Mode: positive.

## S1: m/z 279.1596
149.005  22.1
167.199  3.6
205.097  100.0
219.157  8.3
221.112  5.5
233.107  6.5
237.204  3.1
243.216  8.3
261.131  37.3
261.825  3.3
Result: Ion formula probably C16H23O4+. This scan alone may not settle the call. Some main peaks are unassigned, so the spectrum may be mixed. Elutes at 1.3 min.

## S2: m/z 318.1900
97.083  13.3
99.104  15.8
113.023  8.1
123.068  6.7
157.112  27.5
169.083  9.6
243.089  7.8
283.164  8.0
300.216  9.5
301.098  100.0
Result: Ion formula C15H28NO6+; adduct and structure open. This scan alone may not settle the call. Some main peaks are unassigned, so the spectrum may be mixed. Elutes at 1.4 min.

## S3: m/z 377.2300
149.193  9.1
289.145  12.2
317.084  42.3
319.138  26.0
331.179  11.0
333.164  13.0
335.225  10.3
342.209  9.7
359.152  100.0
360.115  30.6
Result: Ion formula probably C20H34NaO5+. This scan alone may not settle the call. Some main peaks are unassigned, so the spectrum may be mixed. Elutes at 1.5 min.

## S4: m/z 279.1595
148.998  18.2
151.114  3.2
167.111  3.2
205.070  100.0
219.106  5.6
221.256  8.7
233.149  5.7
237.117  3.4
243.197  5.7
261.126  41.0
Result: Ion formula C16H23O4+; adduct and structure open. This scan alone may not settle the call. Some main peaks are unassigned, so the spectrum may be mixed. Elutes at 1.7 min.

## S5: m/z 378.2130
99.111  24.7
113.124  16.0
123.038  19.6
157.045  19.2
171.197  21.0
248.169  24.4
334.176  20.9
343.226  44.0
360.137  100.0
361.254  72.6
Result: Ion formula probably C18H28N5O4+. This scan alone may not settle the call. Some main peaks are unassigned, so the spectrum may be mixed. Elutes at 1.8 min.

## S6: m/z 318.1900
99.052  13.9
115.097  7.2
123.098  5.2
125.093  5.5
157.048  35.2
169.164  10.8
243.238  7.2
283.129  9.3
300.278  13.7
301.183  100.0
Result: Ion formula C15H28NO6+; adduct and structure open. This scan alone may not settle the call. Some main peaks are unassigned, so the spectrum may be mixed. Elutes at 2.0 min.

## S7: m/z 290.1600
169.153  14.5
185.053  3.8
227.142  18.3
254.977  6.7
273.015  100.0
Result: Ion formula C13H24NO6+; adduct and structure open. This scan alone may not settle the call. Some main peaks are unassigned, so the spectrum may be mixed. Elutes at 2.1 min.

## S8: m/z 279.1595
109.101  8.9 = C8H13+ (C8H10O4 lost)
123.081  11.8 = C8H11O+ (C8H12O3 lost)
137.097  9.4 = C9H13O+ (C7H10O3 lost)
149.024  100.0 = C8H5O3+ (C8H18O lost)
198.896  25.5
219.102  8.1 = C13H15O3+ (C3H8O lost)
243.137  10.1
261.113  9.0
261.148  12.2
279.158  77.9 = precursor
Result: Ion C16H23O4+, likely [M+H]+ of C16H22O4; structure open. Likely class: Benzene and substituted derivatives. Elutes at 2.1 min.
Candidates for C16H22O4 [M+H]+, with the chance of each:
Dibutyl phthalate, CCCCOC(=O)c1ccccc1C(=O)OCCCC (17%)
Octyl hydrogen phthalate, CCCCCCCCOC(=O)c1ccccc1C(=O)O (8%)
MEHP, CCCCC(CC)COC(=O)c1ccccc1C(=O)O (7%)
Diisobutyl phthalate, CC(C)COC(=O)c1ccccc1C(=O)OCC(C)C (5%)
none of these (63%)

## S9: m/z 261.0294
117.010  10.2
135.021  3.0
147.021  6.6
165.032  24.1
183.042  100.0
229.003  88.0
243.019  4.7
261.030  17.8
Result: Reads as metal adduct ion. Elutes at 2.3 min.

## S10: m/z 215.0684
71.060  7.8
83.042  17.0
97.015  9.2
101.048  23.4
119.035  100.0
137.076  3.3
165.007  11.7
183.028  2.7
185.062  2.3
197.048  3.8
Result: Ion formula probably C11H12NaO3+. This scan alone may not settle the call. Some main peaks are unassigned, so the spectrum may be mixed. Elutes at 2.3 min.

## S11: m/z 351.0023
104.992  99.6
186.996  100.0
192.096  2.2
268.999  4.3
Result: Reads as salt cluster ion (C8H12O8Na5+). Elutes at 2.6 min.

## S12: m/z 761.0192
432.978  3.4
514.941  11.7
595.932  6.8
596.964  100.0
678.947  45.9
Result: Reads as salt cluster ion (C18H27O18Na10+). This scan alone may not settle the call. Elutes at 2.7 min.

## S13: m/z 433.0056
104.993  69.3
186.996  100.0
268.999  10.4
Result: Reads as salt cluster ion (C10H15O10Na6+). Elutes at 2.7 min.

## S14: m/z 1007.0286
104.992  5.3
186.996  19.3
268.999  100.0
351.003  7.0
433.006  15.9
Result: Reads as salt cluster ion (C24H36O24Na13+). Elutes at 2.7 min.

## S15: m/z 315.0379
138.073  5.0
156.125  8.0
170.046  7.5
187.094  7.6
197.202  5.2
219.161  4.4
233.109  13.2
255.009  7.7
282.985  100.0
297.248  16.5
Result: Ion formula probably C7H18NaO8P2+. This scan alone may not settle the call. Elutes at 2.8 min.

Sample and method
Mass spectrometer: LTQ Velos ETD
Study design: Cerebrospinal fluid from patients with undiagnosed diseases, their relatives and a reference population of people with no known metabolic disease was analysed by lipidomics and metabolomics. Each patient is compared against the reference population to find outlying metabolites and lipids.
Method: LC-MS/MS lipidomics, positive mode
Run type: pooled QC
Project: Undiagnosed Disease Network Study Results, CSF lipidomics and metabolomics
